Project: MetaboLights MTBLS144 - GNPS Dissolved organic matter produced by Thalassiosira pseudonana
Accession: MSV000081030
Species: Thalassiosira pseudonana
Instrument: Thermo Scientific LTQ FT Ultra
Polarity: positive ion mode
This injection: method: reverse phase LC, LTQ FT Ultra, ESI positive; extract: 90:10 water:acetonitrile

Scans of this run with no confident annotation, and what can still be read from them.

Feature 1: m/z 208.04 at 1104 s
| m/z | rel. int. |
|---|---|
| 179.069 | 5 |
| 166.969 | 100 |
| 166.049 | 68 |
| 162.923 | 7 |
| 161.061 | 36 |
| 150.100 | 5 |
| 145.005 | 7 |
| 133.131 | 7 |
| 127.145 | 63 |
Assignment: Likely inorganic or metal-containing ion. This scan alone may not settle the call.

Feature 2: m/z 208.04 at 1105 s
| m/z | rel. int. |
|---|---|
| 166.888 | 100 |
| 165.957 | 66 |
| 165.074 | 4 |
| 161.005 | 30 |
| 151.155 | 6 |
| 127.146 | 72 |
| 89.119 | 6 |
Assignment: Likely inorganic or metal-containing ion. This scan alone may not settle the call.

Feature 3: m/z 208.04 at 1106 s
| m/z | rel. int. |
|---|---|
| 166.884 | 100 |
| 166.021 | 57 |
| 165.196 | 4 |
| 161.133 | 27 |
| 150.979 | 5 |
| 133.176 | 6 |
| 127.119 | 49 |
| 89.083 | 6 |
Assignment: Likely inorganic or metal-containing ion. This scan alone may not settle the call.

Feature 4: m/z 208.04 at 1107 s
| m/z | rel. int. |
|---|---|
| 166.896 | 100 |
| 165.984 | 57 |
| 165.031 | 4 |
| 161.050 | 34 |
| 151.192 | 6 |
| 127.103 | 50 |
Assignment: Likely inorganic or metal-containing ion. This scan alone may not settle the call.

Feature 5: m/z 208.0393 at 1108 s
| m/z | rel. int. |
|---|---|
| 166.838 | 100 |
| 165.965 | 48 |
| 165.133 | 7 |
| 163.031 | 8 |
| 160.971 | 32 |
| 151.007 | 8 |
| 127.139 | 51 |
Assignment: Likely inorganic or metal-containing ion. This scan alone may not settle the call.

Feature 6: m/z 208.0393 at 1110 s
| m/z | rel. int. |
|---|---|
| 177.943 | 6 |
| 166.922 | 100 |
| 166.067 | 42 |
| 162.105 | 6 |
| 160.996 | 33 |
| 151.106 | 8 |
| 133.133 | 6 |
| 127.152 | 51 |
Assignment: Likely inorganic or metal-containing ion. This scan alone may not settle the call.

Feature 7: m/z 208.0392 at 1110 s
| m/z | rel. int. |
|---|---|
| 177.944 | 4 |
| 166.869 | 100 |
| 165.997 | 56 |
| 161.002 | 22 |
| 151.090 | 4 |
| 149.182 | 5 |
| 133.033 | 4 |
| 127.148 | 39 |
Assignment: Likely inorganic or metal-containing ion. This scan alone may not settle the call.

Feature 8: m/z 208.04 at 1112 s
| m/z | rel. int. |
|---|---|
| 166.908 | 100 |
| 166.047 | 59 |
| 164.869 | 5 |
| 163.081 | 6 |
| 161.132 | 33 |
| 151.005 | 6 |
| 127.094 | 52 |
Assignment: Likely inorganic or metal-containing ion. This scan alone may not settle the call.

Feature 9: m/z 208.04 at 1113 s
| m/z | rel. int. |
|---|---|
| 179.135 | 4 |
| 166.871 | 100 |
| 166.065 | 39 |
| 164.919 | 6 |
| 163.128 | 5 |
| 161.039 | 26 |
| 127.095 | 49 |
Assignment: Likely inorganic or metal-containing ion. This scan alone may not settle the call.

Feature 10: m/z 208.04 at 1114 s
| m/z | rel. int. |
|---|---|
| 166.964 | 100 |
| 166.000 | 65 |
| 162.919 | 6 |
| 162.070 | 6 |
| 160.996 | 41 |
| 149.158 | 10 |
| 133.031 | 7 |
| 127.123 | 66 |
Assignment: Likely inorganic or metal-containing ion. This scan alone may not settle the call.

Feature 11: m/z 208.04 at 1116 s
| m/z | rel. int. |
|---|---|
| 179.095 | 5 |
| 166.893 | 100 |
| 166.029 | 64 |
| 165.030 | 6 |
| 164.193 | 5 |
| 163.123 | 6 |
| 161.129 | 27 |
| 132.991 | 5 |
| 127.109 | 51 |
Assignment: Likely inorganic or metal-containing ion. This scan alone may not settle the call.

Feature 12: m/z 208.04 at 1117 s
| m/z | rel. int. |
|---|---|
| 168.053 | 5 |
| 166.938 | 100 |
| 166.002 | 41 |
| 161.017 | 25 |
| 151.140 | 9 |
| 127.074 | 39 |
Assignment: Likely iron adduct ion: FeC7H15NONa+.

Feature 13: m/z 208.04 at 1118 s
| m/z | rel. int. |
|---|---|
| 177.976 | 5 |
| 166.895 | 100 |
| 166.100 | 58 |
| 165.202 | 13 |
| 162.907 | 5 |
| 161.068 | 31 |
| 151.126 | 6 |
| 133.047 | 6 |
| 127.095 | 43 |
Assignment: Likely inorganic or metal-containing ion. This scan alone may not settle the call.

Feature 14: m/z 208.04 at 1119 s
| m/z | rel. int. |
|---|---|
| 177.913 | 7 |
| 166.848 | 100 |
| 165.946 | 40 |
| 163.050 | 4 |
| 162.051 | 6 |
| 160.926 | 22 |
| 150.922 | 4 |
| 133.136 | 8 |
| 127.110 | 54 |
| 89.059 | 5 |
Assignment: Likely inorganic or metal-containing ion. This scan alone may not settle the call.

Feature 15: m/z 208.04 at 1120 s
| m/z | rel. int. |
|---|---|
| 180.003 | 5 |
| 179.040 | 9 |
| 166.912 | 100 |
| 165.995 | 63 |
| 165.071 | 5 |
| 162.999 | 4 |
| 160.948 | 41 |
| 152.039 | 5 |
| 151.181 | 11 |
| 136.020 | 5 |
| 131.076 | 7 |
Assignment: Likely inorganic or metal-containing ion. This scan alone may not settle the call.

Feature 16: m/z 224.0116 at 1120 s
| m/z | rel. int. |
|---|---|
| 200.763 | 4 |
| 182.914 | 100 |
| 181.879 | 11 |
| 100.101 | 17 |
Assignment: Likely inorganic or metal-containing ion. This scan alone may not settle the call.

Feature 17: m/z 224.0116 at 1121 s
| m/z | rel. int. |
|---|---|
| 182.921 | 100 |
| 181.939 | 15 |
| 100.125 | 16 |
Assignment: Likely inorganic or metal-containing ion. This scan alone may not settle the call.

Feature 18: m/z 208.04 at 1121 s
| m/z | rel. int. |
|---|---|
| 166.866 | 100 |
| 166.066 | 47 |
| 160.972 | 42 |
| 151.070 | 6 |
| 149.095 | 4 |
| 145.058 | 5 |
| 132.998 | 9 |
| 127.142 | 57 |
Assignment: Likely inorganic or metal-containing ion. This scan alone may not settle the call.

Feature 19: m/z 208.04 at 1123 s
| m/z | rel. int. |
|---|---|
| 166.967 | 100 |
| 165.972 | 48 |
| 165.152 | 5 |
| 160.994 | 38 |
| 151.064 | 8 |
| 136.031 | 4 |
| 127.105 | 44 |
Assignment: Likely inorganic or metal-containing ion. This scan alone may not settle the call.
